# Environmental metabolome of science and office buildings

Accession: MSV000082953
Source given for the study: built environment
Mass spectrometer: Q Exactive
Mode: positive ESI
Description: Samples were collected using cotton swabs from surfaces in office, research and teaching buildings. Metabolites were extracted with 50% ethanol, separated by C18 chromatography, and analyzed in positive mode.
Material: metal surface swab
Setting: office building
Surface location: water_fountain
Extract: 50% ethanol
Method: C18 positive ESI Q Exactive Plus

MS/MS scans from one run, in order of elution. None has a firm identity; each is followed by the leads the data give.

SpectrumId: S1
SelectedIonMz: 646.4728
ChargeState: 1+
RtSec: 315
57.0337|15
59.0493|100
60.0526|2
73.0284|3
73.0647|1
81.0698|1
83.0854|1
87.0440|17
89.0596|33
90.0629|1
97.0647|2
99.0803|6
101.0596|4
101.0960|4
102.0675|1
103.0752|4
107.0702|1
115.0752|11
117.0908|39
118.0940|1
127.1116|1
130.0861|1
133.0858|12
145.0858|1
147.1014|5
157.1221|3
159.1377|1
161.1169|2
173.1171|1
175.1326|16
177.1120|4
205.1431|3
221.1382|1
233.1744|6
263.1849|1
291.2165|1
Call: Likely formula C31H64O12 ([M+NH4]+, ion C31H68NO12+).
Peak assignments: 57.0337 = C3H5O+; 59.0493 = C3H7O+; 87.0440 = C4H7O2+; 89.0596 = C4H9O2+; 99.0803 = C6H11O+; 101.0596 = C5H9O2+; 103.0752 = C5H11O2+; 115.0752 = C6H11O2+; 117.0908 = C6H13O2+; 147.1014 = C7H15O3+; 175.1326 = C9H19O3+; 177.1120 = C8H17O4+; 233.1744 = C12H25O4+

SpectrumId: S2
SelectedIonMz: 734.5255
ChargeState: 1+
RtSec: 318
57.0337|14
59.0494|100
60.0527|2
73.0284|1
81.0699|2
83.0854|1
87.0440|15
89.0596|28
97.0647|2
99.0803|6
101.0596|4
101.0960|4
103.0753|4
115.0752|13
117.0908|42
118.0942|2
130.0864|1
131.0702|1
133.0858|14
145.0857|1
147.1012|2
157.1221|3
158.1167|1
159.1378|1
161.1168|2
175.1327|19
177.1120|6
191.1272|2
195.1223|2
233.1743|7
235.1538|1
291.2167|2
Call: Tentative composition C35H76NO14+. This spectrum alone may not be enough to confirm it.
Peak assignments: 57.0337 = C3H5O+; 59.0494 = C3H7O+; 87.0440 = C4H7O2+; 89.0596 = C4H9O2+; 99.0803 = C6H11O+; 103.0753 = C5H11O2+; 115.0752 = C6H11O2+; 117.0908 = C6H13O2+; 175.1327 = C9H19O3+; 177.1120 = C8H17O4+; 233.1743 = C12H25O4+

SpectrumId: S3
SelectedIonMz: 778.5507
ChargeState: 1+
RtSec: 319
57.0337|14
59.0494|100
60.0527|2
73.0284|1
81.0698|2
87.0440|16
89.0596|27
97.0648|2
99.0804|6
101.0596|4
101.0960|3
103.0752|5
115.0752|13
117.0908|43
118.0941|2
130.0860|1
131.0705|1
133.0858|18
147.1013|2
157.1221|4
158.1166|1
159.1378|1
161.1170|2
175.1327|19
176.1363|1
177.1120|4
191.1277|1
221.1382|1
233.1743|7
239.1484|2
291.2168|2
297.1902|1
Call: By mass alone: 117.0908 C6H13O2+, 115.0752 C6H11O2+, 99.0804 C6H11O+, 89.0596 C4H9O2+, 87.0440 C4H7O2+, 59.0494 C3H7O+, 57.0337 C3H5O+.
